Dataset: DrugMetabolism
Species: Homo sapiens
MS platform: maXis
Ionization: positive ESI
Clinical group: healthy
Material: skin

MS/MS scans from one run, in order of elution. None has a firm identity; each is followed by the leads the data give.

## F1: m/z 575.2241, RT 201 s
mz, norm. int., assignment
89.052, 2, 
233.084, 2, 
243.155, 2, 
261.109, 35, 
262.111, 5, 
263.119, 3, 
333.174, 2, 
335.182, 5, 
335.215, 3, 
337.105, 100, 
338.108, 26, 
339.109, 4, 
365.132, 8, C20H22NaO5+
366.144, 4, 
573.288, 3, 
Result: Ion formula probably C31H36NaO9+.

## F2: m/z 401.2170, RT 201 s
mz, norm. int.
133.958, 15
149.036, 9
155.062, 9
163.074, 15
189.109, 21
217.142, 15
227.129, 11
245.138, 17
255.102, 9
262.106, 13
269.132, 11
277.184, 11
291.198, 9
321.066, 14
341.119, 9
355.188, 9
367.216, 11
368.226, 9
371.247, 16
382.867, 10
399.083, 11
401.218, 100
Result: Ion formula probably C20H33O8+. This ion alone may not settle the call.

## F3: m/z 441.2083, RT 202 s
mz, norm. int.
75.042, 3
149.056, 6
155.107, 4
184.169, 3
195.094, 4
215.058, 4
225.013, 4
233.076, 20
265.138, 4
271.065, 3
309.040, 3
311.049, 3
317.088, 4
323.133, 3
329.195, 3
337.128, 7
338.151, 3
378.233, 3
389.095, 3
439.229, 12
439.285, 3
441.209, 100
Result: Ion formula probably C20H34NaO9+. A better scan would help confirm this.

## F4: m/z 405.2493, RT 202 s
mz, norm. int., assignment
125.092, 10, 
149.091, 9, 
163.072, 20, 
171.099, 41, 
189.112, 31, C9H17O4+
217.141, 71, C11H21O4+ (C9H16O4 lost)
227.127, 39, C12H19O4+ (C8H18O4 lost)
228.133, 14, 
229.052, 8, 
245.138, 100, C12H21O5+ (C8H16O3 lost)
246.140, 12, 
259.168, 8, C17H23O2+ (C3H14O6 lost)
269.133, 8, 
295.192, 11, C17H27O4+ (C3H10O4 lost)
364.079, 8, 
369.225, 28, C20H33O6+ (2 H2O lost)
375.114, 9, 
381.165, 8, 
387.243, 69, 
388.243, 30, 
403.133, 9, 
403.176, 61, 
Result: Ion formula probably C20H37O8+.

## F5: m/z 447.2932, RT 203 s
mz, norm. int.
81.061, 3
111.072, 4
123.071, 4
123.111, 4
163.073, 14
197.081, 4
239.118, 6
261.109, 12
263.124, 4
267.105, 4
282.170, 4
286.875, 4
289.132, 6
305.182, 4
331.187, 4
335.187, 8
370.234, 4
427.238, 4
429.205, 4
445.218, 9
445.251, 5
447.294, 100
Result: Ion formula probably C21H44NaO8+. This ion alone may not settle the call.

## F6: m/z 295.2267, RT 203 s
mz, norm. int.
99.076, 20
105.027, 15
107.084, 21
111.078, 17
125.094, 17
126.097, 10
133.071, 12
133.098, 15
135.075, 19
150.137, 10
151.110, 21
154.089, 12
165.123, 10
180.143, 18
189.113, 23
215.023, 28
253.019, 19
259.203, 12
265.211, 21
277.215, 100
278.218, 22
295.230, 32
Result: Ion formula probably C18H31O3+. Some main peaks are unassigned, so the spectrum may be mixed.

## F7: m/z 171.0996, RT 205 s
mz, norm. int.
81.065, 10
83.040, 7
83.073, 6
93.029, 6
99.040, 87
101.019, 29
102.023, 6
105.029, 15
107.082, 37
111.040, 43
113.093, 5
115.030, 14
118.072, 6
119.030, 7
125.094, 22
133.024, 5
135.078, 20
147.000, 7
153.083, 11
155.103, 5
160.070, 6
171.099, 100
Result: Composition C9H15O3+; not identified further. A better scan would help confirm this. Some main peaks are unassigned, so the spectrum may be mixed.

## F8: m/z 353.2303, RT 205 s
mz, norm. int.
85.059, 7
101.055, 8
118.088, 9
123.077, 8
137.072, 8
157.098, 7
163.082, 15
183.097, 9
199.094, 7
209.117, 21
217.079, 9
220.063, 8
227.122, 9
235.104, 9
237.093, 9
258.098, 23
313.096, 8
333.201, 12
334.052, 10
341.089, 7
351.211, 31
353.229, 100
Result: Ion formula probably C20H33O5+. The call may need more than this one scan.

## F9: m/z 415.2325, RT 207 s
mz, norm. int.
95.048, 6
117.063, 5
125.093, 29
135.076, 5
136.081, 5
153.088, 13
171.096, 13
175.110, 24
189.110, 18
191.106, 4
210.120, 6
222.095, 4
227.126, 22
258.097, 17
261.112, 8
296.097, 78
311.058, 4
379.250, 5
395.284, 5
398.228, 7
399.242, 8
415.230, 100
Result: Composition C21H35O8+; not identified further. A better scan would help confirm this.

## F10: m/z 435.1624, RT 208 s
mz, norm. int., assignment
125.093, 1, C6H14NaO+
163.073, 1, C8H12NaO2+
171.099, 2, 
189.109, 2, 
227.128, 5, C12H19O4+
245.138, 11, C12H21O5+ (C8H7NaO4 lost)
317.139, 1, C18H21O5+ (C2H7NaO4 lost)
377.163, 2, 
397.222, 2, 
398.232, 1, 
415.189, 1, 
415.236, 4, 
416.242, 1, 
433.157, 1, 
433.220, 2, 
433.254, 3, 
435.162, 100, precursor
Result: Ion formula probably C20H28NaO9+. A better scan would help confirm this.

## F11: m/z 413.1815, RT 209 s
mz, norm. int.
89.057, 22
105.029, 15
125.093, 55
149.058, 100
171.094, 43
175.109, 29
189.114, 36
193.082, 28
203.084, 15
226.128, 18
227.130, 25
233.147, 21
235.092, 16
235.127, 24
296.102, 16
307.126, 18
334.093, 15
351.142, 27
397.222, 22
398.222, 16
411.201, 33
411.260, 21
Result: Ion formula probably C20H29O9+. A better scan would help confirm this. Some main peaks are unassigned, so the spectrum may be mixed.

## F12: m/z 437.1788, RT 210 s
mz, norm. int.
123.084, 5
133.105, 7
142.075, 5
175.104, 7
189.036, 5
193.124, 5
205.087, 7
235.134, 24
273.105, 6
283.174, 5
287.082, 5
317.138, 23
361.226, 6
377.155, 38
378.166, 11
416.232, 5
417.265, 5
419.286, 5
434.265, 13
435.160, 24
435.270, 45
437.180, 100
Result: Ion formula probably C20H30NaO9+. A better scan would help confirm this.

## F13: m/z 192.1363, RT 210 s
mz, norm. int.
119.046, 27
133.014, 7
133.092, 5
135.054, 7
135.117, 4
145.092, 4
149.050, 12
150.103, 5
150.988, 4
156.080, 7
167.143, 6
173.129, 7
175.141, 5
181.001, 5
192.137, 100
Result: Formula: undetermined. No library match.

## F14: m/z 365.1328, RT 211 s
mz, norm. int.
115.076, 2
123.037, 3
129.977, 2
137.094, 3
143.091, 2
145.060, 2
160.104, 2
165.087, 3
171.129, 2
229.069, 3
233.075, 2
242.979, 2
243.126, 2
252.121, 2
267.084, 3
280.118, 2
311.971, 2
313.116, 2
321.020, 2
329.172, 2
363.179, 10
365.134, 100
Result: Composition C20H22NaO5+; not identified further. This ion alone may not settle the call.

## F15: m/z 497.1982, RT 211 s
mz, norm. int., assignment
127.074, 3, C7H11O2+
133.100, 9, 
141.085, 5, 
167.102, 7, C8H16NaO2+
175.109, 3, C10H16NaO+
235.135, 4, 
257.050, 4, C7H13O10+
259.095, 9, 
261.110, 46, 
287.121, 3, C15H20NaO4+
294.110, 3, 
305.673, 4, 
317.135, 7, C16H22NaO5+ (C6H12O6 lost)
377.159, 14, 
437.181, 29, 
438.180, 8, 
474.772, 4, 
495.185, 16, 
495.256, 5, 
495.287, 4, 
495.324, 4, 
497.198, 100, precursor
Result: Ion formula probably C22H34NaO11+. A better scan would help confirm this.

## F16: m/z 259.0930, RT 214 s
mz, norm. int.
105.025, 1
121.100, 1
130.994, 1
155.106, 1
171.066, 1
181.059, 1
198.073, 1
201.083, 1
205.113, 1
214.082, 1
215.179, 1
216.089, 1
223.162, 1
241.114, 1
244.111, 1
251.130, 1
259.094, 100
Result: Ion formula probably C13H16NaO4+. A better scan would help confirm this.

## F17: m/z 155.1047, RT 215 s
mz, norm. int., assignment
79.050, 3, 
95.044, 14, 
109.097, 100, 
110.098, 4, 
113.058, 2, 
113.935, 3, 
113.965, 2, 
115.960, 2, 
119.082, 2, 
131.972, 3, 
137.092, 14, C7H14NaO+ (H2O lost)
138.110, 5, 
144.018, 4, 
155.104, 21, precursor
Result: Ion formula probably C7H16NaO2+.

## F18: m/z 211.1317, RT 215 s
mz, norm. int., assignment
81.043, 8, 
105.030, 25, 
106.040, 6, 
130.996, 3, 
133.029, 6, 
145.017, 6, 
149.058, 100, C9H9O2+ (C3H10O lost)
150.063, 13, 
151.113, 6, 
156.054, 4, 
164.105, 4, 
176.110, 7, 
182.975, 3, 
186.063, 4, 
192.103, 6, 
193.124, 6, 
196.075, 6, 
200.087, 6, 
203.083, 8, 
211.134, 19, precursor
Result: Likely formula C12H18O3 ([M+H]+, ion C12H19O3+). A better scan would help confirm this.

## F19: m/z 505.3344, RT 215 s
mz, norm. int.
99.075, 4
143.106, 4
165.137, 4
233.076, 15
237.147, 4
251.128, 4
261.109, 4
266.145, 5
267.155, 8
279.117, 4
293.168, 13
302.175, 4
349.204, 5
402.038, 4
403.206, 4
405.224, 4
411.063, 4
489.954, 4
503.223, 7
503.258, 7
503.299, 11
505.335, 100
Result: Ion formula probably C24H50NaO9+. This ion alone may not settle the call.

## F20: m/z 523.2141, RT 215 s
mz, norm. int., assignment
201.120, 2, 
209.111, 4, 
227.126, 3, 
231.184, 3, 
233.144, 2, 
249.146, 3, 
283.126, 4, C16H20NaO3+
333.041, 2, 
343.146, 5, C18H24NaO5+ (C6H12O6 lost)
350.221, 3, 
353.150, 2, 
364.184, 2, 
366.171, 2, 
403.177, 5, C22H27O7+ (C2H9NaO4 lost)
404.162, 2, 
404.186, 2, 
463.192, 24, C22H32NaO9+ (C2H4O2 lost)
464.201, 10, 
520.309, 3, 
521.239, 4, 
521.306, 12, 
523.216, 100, precursor
Result: Ion formula probably C24H36NaO11+.

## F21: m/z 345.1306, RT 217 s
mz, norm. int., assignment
99.076, 3, 
105.032, 7, C7H5O+
155.111, 3, 
161.085, 3, 
163.074, 33, C10H11O2+ (C9H10O4 lost)
164.082, 3, 
179.071, 3, C10H11O3+ (C9H10O3 lost)
180.074, 4, 
216.094, 5, 
226.220, 5, 
236.101, 4, 
240.240, 4, 
265.109, 5, 
281.224, 3, 
291.205, 3, 
313.154, 4, 
315.274, 3, 
317.243, 3, 
330.239, 3, 
333.026, 3, 
343.292, 4, 
345.132, 100, precursor
Result: Ion formula probably C19H21O6+. A better scan would help confirm this.

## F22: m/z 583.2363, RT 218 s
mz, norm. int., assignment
143.083, 5, 
169.085, 2, C9H13O3+
201.128, 2, C14H17O+
221.139, 2, C10H21O5+
267.143, 2, C11H23O7+
267.162, 2, 
343.152, 5, C18H24NaO5+
373.205, 2, C15H33O10+
403.172, 4, C20H28NaO7+ (C6H12O6 lost)
455.233, 2, 
463.196, 11, 
464.195, 4, 
464.282, 2, 
523.216, 24, 
524.219, 8, 
526.224, 2, 
526.251, 2, 
580.293, 2, 
580.356, 3, 
581.271, 4, 
581.364, 8, 
583.236, 100, precursor
Result: Ion formula probably C26H40NaO13+. A better scan would help confirm this.
